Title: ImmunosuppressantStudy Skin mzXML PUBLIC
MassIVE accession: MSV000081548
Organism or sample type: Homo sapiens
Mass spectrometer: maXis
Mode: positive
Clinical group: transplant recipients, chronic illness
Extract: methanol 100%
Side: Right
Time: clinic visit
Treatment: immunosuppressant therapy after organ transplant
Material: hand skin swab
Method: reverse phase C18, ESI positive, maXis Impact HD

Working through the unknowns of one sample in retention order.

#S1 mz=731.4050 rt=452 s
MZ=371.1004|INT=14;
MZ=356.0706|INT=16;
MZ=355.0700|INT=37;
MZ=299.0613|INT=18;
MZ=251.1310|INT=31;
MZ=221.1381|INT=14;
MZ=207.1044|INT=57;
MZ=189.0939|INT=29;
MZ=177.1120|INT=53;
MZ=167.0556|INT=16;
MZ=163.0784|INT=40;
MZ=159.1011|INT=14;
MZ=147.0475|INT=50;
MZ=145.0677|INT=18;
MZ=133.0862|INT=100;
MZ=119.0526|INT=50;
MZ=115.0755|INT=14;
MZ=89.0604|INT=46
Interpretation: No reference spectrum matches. Formula: undetermined. Low-mass fragments fit 89.0604 C4H9O2+.

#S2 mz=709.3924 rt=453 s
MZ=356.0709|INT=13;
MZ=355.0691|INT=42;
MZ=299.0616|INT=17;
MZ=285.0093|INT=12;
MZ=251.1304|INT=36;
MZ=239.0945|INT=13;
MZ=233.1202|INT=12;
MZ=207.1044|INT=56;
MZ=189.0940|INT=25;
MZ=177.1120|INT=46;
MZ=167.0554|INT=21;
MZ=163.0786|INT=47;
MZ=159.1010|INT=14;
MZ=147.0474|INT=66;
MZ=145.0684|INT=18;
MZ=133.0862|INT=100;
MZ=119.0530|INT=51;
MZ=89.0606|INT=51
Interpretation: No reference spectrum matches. Formula: undetermined. Low-mass fragments fit 89.0606 C4H9O2+.

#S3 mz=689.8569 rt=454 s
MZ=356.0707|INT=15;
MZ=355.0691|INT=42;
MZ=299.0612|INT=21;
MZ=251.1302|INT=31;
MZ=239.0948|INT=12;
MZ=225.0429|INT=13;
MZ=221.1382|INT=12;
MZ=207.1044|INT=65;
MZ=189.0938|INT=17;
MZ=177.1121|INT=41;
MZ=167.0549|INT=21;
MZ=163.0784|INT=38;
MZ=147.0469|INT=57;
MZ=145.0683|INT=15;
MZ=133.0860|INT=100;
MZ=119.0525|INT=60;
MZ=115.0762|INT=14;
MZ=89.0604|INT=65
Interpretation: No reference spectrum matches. Formula: undetermined. Low-mass fragments fit 115.0762 C6H11O2+, 89.0604 C4H9O2+.

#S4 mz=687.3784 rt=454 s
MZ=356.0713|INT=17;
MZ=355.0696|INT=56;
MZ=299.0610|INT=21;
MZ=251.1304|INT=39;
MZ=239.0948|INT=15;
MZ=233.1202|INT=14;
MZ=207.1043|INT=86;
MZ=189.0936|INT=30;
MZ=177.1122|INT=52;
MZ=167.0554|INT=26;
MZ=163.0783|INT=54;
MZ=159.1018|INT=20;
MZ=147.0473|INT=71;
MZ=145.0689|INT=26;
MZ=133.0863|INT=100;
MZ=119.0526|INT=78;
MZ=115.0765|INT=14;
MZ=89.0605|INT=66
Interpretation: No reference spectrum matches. Formula: undetermined. Low-mass fragments fit 89.0605 C4H9O2+.

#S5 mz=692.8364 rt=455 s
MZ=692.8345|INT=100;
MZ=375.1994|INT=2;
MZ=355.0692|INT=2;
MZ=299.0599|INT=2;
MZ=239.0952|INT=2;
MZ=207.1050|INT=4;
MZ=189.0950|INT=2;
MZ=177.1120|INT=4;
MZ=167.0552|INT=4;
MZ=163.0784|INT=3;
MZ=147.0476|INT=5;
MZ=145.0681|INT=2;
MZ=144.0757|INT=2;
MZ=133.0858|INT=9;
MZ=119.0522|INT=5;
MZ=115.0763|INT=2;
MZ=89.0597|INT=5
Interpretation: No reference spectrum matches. Formula: undetermined. Low-mass fragments fit 115.0763 C6H11O2+, 89.0597 C4H9O2+.

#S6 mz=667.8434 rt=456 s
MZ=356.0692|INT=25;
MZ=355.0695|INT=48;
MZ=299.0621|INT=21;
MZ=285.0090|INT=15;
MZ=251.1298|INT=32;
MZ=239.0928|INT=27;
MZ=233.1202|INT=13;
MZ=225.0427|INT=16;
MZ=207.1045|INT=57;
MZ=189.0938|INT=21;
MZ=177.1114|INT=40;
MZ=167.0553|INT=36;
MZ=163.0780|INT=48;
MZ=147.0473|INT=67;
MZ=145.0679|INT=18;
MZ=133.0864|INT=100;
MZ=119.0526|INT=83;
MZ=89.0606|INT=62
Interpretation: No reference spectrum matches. Formula: undetermined. Low-mass fragments fit 89.0606 C4H9O2+.

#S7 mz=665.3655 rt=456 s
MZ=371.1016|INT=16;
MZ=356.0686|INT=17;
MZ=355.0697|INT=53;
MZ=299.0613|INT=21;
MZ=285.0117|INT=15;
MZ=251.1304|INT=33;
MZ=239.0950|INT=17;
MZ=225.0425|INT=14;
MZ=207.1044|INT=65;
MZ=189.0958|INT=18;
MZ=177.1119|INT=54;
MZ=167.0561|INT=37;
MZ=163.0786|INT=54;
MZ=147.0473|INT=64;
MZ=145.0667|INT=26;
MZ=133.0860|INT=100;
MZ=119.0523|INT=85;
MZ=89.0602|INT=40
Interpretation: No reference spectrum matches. Formula: undetermined. Low-mass fragments fit 89.0602 C4H9O2+.

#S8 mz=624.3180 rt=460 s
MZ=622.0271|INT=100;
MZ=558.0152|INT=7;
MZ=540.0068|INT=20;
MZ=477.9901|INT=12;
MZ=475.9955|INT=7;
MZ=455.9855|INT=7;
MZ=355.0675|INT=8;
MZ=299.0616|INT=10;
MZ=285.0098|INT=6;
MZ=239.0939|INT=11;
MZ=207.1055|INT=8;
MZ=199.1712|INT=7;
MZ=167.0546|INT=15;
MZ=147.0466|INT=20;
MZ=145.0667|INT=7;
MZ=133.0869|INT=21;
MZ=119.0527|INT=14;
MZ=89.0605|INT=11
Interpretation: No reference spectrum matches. Formula: undetermined. Low-mass fragments fit 89.0605 C4H9O2+.

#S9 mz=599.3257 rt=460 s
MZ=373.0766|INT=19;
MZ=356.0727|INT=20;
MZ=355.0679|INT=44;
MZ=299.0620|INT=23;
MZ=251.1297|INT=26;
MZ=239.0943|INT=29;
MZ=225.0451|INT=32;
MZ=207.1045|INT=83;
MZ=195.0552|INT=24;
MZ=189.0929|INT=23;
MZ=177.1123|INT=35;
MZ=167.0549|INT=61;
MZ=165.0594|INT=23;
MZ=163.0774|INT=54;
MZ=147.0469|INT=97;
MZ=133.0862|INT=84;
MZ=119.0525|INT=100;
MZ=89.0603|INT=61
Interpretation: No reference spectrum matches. Formula: undetermined. Low-mass fragments fit 89.0603 C4H9O2+.

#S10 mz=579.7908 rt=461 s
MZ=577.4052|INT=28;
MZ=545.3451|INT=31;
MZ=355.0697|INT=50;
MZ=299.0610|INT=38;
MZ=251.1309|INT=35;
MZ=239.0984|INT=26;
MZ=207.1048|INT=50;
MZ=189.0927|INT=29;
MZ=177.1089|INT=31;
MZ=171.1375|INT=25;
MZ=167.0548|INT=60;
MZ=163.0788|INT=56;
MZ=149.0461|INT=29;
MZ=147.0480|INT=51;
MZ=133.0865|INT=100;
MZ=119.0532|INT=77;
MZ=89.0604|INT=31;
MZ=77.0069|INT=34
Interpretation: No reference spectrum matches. Formula: undetermined. Low-mass fragments fit 89.0604 C4H9O2+.

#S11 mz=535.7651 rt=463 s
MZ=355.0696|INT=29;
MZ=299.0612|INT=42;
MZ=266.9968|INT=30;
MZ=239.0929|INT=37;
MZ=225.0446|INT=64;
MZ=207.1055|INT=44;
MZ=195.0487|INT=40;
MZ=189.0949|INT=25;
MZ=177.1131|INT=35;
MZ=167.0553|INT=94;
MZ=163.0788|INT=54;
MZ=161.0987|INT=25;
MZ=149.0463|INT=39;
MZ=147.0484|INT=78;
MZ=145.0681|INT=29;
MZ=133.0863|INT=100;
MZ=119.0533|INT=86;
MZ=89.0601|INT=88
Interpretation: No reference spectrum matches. Formula: undetermined. Low-mass fragments fit 89.0601 C4H9O2+.

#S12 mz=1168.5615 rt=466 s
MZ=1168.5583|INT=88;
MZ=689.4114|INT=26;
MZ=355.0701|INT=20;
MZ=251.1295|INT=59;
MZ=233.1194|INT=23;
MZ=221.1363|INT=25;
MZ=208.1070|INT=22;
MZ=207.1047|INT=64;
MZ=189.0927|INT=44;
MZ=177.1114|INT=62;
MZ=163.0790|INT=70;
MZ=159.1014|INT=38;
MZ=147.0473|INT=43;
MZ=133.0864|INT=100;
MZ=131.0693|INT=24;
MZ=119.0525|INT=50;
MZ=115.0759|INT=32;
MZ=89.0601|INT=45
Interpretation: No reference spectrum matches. Formula: undetermined. Low-mass fragments fit 115.0759 C6H11O2+, 89.0601 C4H9O2+.

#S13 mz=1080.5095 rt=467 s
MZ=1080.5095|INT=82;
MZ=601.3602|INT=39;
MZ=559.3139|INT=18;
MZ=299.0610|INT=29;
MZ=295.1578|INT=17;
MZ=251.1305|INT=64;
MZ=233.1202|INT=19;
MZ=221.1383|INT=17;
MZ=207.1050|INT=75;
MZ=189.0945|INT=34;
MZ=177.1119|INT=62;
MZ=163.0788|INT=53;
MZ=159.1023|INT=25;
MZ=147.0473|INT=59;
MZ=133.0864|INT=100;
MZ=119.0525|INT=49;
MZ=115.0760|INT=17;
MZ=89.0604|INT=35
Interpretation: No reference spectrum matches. Formula: undetermined. Low-mass fragments fit 159.1023 C8H15O3+, 115.0760 C6H11O2+, 89.0604 C4H9O2+.

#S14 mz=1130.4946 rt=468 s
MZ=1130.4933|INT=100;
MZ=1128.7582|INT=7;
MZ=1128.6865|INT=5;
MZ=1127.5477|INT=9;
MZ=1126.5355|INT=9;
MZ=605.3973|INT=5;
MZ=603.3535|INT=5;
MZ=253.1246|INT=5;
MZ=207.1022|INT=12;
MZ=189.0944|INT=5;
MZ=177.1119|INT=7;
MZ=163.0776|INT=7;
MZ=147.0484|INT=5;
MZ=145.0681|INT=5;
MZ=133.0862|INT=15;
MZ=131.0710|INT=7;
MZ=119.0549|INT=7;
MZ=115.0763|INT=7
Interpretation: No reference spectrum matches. Formula: undetermined. Low-mass fragments fit 131.0710 C6H11O3+, 115.0763 C6H11O2+.

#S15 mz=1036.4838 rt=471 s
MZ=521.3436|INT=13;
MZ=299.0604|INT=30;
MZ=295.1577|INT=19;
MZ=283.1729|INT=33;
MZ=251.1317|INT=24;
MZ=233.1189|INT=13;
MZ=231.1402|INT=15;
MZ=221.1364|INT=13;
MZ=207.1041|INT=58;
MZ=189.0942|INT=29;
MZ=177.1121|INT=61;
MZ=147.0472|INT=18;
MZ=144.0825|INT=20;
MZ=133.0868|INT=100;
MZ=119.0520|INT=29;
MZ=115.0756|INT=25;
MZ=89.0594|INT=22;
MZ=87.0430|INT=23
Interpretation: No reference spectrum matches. Formula: undetermined. Low-mass fragments fit 89.0594 C4H9O2+.

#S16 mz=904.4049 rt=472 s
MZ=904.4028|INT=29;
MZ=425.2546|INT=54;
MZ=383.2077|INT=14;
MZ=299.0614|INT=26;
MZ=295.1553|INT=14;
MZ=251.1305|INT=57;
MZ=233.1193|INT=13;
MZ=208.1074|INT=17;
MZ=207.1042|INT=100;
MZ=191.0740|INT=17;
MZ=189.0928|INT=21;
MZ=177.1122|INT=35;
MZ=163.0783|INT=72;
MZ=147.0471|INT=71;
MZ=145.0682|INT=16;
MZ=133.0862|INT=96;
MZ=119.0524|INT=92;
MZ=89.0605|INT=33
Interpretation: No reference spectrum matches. Formula: undetermined. Low-mass fragments fit 89.0605 C4H9O2+.

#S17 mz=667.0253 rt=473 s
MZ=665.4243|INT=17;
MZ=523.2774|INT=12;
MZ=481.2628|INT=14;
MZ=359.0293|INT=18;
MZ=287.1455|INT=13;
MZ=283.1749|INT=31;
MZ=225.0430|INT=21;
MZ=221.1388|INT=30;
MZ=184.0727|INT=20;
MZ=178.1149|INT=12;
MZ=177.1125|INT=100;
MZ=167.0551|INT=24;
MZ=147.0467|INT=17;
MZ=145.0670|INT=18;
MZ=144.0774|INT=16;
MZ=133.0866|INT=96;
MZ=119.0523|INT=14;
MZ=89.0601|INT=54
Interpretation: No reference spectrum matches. Formula: undetermined. Low-mass fragments fit 89.0601 C4H9O2+.

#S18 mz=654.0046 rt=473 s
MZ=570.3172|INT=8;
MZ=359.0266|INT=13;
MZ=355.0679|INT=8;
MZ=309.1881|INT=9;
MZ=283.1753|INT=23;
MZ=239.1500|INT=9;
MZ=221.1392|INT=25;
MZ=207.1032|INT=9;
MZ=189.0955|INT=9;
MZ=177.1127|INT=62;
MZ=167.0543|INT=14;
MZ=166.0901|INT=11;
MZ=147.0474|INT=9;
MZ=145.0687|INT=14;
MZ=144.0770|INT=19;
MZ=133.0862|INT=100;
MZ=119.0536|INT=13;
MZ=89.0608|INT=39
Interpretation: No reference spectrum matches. Formula: undetermined. Low-mass fragments fit 89.0608 C4H9O2+.

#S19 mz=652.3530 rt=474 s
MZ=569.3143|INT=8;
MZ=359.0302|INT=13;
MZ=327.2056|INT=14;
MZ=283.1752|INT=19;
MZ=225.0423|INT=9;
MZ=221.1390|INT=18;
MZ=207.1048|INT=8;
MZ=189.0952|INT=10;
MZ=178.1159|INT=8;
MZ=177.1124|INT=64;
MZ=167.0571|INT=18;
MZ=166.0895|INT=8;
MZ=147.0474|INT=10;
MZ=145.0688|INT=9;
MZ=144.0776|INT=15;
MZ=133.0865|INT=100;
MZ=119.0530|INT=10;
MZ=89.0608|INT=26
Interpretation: Best ion formula, uncertain: C30H54NO14+. The call may need more than this one scan. (p = 0.58).
Assigned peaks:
569.3143 C26H49O13+ (loss of C4H5NO)
327.2056 C17H29NO5+•
283.1752 C12H27O7+
221.1390 C10H21O5+
167.0571 C8H9NO3+•
89.0608 C4H9O2+

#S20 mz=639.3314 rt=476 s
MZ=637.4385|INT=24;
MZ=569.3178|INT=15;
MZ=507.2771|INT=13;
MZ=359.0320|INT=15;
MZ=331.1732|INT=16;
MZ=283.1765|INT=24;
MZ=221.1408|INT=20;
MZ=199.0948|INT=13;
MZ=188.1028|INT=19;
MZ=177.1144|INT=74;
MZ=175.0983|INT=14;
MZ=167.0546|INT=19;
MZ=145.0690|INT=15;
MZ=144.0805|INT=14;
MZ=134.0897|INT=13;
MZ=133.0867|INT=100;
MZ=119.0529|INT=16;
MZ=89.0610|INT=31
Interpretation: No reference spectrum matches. Formula: undetermined. Low-mass fragments fit 144.0805 C10H10N+.

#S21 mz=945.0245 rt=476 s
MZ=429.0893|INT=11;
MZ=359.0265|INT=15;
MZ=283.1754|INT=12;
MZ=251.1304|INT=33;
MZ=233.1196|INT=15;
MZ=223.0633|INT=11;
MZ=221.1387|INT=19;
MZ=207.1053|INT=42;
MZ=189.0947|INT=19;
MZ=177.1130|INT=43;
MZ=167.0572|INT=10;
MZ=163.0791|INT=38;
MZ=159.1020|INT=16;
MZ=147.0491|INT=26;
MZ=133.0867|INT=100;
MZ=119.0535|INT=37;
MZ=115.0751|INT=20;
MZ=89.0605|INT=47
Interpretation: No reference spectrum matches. Formula: undetermined. Low-mass fragments fit 159.1020 C8H15O3+, 89.0605 C4H9O2+.

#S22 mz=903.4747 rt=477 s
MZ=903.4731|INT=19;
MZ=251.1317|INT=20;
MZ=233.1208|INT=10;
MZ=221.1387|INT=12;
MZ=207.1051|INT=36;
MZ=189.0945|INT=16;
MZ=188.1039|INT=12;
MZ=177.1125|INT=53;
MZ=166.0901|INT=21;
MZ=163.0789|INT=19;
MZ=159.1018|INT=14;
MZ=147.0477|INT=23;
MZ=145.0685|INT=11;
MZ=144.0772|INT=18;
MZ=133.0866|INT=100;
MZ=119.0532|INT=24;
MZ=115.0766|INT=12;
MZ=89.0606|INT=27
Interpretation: Best ion formula, uncertain: C48H71O16+. The call may need more than this one scan. (p = 0.60).
Assigned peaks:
903.4731 C48H71O16+ precursor
221.1387 C10H21O5+
159.1018 C8H15O3+
89.0606 C4H9O2+

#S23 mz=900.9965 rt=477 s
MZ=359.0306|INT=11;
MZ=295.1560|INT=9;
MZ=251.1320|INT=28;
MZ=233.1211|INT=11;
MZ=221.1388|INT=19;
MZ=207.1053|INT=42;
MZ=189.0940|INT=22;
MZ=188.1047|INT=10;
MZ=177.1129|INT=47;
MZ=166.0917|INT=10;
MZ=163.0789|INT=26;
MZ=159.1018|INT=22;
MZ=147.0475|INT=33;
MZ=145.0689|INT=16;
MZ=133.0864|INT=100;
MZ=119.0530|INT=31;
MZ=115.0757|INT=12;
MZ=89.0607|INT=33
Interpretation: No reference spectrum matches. Formula: undetermined. Low-mass fragments fit 115.0757 C6H11O2+, 89.0607 C4H9O2+.

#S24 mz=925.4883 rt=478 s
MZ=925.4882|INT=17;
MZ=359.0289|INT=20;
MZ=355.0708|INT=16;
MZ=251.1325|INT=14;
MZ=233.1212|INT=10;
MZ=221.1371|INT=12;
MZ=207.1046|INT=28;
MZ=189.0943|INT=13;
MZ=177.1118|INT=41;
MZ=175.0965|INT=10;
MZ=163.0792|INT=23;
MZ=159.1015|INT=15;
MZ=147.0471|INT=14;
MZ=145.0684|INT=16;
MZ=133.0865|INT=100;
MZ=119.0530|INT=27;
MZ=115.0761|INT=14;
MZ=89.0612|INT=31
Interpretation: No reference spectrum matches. Formula: undetermined. Low-mass fragments fit 115.0761 C6H11O2+.

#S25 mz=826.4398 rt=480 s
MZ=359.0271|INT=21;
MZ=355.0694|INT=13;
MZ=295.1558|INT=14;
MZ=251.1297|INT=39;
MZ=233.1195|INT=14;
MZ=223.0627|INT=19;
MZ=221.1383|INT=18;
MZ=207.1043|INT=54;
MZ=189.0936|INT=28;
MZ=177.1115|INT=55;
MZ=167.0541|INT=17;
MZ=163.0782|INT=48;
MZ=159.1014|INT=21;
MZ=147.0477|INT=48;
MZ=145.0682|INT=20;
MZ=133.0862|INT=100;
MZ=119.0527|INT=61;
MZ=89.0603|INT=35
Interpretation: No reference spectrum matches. Formula: undetermined. Low-mass fragments fit 89.0603 C4H9O2+.
